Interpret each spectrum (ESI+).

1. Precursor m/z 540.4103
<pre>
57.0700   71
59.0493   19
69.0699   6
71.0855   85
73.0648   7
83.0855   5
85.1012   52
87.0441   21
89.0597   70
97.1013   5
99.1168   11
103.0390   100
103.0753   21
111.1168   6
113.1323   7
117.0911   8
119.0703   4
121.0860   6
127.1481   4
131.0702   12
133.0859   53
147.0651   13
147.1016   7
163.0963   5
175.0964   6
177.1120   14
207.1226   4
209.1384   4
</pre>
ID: Assigned ions: 103.0390 C4H7O3+, 71.0855 C5H11+. [M+NH4]+ of C27H54O9; a weak lead is CCCCCCCCCCCCCOCCOCCOCCOCCOCCOCCOCC(=O)O or something close to it. Class: Carboxylic acids and derivatives. (p = 0.68). Observed at 20.6 min.
Ranked candidates for C27H54O9 [M+NH4]+: CCCCCCCCCCCCCOCCOCCOCCOCCOCCOCCOCC(=O)O, p=0.68; something else, p=0.32

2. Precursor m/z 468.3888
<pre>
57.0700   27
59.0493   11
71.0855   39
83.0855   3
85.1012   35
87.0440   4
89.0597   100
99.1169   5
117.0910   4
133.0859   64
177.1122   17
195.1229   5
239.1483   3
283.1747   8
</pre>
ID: Peaks explained: 85.1012 C6H13+, 71.0855 C5H11+, 59.0493 C3H7O+, 57.0700 C4H9+. [M+NH4]+ of C24H50O7; a weak lead is Hexaethylene glycol monododecyl ether, CCCCCCCCCCCCOCCOCCOCCOCCOCCOCCO or something close to it. (p = 0.56). Observed at 20.5 min.
Ranked candidates for C24H50O7 [M+NH4]+: Hexaethylene glycol monododecyl ether, CCCCCCCCCCCCOCCOCCOCCOCCOCCOCCO, p=0.56; something else, p=0.44

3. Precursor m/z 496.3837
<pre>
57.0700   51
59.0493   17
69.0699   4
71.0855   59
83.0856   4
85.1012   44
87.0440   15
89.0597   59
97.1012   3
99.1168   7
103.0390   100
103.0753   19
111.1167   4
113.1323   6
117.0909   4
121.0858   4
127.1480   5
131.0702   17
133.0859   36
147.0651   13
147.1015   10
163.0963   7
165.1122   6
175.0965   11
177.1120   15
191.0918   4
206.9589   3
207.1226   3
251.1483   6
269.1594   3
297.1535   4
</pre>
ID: [M+NH4]+ of C25H50O8; a weak lead is CCCCCCCCCCCCCOCCOCCOCCOCCOCCOCC(=O)O or something close to it. (p = 0.60). Observed at 20.6 min.
Ranked candidates for C25H50O8 [M+NH4]+: CCCCCCCCCCCCCOCCOCCOCCOCCOCCOCC(=O)O, p=0.60; something else, p=0.40

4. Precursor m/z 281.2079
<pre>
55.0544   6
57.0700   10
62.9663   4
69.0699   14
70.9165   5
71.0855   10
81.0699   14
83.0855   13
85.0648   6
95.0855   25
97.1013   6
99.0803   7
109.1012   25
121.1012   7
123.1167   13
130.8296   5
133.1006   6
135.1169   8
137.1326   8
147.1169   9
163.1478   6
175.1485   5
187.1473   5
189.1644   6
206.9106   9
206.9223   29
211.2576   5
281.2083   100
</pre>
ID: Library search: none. Formula: undetermined. Low-mass fragments fit 83.0855 C6H11+, 81.0699 C6H9+, 71.0855 C5H11+, 69.0699 C5H9+, 57.0700 C4H9+. Observed at 20.5 min.

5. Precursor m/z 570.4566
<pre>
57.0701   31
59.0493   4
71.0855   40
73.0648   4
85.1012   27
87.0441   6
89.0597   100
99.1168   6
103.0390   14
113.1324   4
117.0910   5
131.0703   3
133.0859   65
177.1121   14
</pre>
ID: Assigned ions: 133.0859 C6H13O3+, 89.0597 C4H9O2+, 71.0855 C5H11+, 57.0701 C4H9+. [M+NH4]+ of C29H60O9; a weak lead is CCCCCCCCCCCCCOCCOCCOCCOCCOCCOCCOCCOCCO or something close to it. (p = 0.52). Observed at 20.7 min.
Ranked candidates for C29H60O9 [M+NH4]+: CCCCCCCCCCCCCOCCOCCOCCOCCOCCOCCOCCOCCO, p=0.41; CC(C)CCCCCCCCCCOCCOCCOCCOCCOCCOCCOCCOCCO, p=0.10; something else, p=0.49

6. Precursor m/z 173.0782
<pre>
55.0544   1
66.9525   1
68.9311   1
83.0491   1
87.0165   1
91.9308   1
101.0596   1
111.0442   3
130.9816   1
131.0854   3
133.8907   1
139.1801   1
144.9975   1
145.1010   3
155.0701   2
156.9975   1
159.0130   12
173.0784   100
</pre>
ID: Ion formula probably C6H14NaO4+. This ion alone may not settle the call. Observed at 20.5 min.

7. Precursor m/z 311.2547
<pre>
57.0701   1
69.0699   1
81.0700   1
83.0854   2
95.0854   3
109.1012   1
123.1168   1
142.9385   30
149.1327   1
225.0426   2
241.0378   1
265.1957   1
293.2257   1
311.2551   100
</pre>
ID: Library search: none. Formula: undetermined. Low-mass fragments fit 95.0854 C7H11+, 83.0854 C6H11+, 81.0700 C6H9+. Observed at 20.4 min.

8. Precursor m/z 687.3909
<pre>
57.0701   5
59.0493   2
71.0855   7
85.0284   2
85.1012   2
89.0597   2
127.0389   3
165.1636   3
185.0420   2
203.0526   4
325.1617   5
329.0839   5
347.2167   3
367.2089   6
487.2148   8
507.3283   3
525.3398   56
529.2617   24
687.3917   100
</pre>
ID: Fragment formulas: 529.2617 C24H42NaO11+, 487.2148 C21H36NaO11+, 71.0855 C5H11+. Likely formula C33H60O13 ([M+Na]+, ion C33H60NaO13+). (p = 0.83). Observed at 20.6 min.

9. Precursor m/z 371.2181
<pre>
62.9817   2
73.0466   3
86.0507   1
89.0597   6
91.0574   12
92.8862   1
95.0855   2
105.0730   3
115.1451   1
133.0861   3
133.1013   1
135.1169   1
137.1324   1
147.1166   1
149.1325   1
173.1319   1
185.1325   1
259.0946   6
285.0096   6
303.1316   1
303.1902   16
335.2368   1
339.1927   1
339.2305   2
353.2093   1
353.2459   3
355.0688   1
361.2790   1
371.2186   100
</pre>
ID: Ion formula probably C21H32NaO4+. This scan alone may not settle the call. Observed at 20.6 min.

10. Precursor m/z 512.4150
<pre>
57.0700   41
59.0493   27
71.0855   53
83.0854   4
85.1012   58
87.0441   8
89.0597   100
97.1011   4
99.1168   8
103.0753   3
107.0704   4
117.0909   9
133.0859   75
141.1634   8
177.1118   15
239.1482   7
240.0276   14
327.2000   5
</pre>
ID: Fragments: 133.0859 C6H13O3+, 89.0597 C4H9O2+, 85.1012 C6H13+, 71.0855 C5H11+. [M+NH4]+ of C26H54O8; a weak lead is Dodecylheptaglycol, CCCCCCCCCCCCOCCOCCOCCOCCOCCOCCOCCO or something close to it. (p = 0.52). Observed at 20.5 min.
Ranked candidates for C26H54O8 [M+NH4]+: Dodecylheptaglycol, CCCCCCCCCCCCOCCOCCOCCOCCOCCOCCOCCO, p=0.52; something else, p=0.48

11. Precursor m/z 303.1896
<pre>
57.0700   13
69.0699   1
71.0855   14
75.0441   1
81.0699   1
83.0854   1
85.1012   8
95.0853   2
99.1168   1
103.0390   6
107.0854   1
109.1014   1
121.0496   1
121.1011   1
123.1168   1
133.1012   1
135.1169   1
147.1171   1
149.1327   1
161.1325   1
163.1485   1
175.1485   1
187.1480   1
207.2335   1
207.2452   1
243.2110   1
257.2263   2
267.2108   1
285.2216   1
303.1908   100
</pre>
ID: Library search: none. Formula candidates: C14H27N2O5+ (score 0.10, explains 82%). Low-mass fragments fit 103.0390 C4H7O3+, 95.0853 C7H11+, 85.1012 C6H13+, 71.0855 C5H11+, 57.0700 C4H9+. Observed at 20.6 min.

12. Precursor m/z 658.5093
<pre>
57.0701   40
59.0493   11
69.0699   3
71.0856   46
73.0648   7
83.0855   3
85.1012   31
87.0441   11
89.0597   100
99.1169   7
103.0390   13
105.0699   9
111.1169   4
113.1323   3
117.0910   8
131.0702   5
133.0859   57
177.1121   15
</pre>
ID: [M+NH4]+ of C33H68O11; a weak lead is C13-Alcohol-10-ethoxylate, CCCCCCCCCCCCCOCCOCCOCCOCCOCCOCCOCCOCCOCCOCCO or something close to it. Class: Organooxygen compounds. (p = 0.52). Observed at 20.4 min.
Ranked candidates for C33H68O11 [M+NH4]+: C13-Alcohol-10-ethoxylate, CCCCCCCCCCCCCOCCOCCOCCOCCOCCOCCOCCOCCOCCOCCO, p=0.38; CC(C)CCCCCCCCCCOCCOCCOCCOCCOCCOCCOCCOCCOCCOCCO, p=0.04; something else, p=0.58

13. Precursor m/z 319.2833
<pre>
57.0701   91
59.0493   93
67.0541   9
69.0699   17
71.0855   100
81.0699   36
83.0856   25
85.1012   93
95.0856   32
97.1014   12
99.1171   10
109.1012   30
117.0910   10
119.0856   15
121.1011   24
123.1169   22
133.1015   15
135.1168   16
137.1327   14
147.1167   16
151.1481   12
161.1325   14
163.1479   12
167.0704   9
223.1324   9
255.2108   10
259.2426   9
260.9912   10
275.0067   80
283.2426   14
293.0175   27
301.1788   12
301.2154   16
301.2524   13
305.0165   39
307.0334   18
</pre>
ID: Ion formula probably C18H39O4+. (p = 0.58). Observed at 20.5 min.

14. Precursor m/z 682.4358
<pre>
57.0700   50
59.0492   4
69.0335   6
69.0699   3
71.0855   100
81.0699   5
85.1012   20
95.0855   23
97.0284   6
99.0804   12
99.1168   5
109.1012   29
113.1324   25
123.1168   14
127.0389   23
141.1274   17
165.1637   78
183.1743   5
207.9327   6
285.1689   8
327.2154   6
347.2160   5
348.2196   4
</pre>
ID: Fragments: 165.1637 C12H21+, 109.1012 C8H13+, 71.0855 C5H11+, 57.0700 C4H9+. Ion formula probably C33H64NO13+. (p = 0.54). Observed at 20.6 min.

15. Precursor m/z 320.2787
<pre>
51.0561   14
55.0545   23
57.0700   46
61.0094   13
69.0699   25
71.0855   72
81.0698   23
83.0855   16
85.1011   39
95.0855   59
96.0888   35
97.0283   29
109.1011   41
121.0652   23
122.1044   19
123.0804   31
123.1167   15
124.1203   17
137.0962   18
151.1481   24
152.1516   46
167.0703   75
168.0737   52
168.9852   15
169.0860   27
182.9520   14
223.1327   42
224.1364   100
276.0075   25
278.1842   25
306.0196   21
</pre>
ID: Ion formula probably C17H38NO4+. This ion alone may not settle the call. Observed at 20.4 min.

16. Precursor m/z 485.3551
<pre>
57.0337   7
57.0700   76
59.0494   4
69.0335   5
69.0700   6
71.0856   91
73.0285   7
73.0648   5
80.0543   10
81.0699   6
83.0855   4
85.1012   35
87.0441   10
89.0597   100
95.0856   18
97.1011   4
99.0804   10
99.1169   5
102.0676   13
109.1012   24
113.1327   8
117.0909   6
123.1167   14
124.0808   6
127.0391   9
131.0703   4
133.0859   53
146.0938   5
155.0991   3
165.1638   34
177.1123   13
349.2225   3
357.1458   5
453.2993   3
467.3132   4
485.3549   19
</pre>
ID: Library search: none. Formula: undetermined. Low-mass fragments fit 165.1638 C12H21+, 89.0597 C4H9O2+, 85.1012 C6H13+, 71.0856 C5H11+, 57.0700 C4H9+. Observed at 20.6 min.

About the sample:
Instrument: Q Exactive HF
Setting: river, Luxembourg monitoring
Method: LC-HRMS Q Exactive HF, positive mode
Material: river surface water
Extract: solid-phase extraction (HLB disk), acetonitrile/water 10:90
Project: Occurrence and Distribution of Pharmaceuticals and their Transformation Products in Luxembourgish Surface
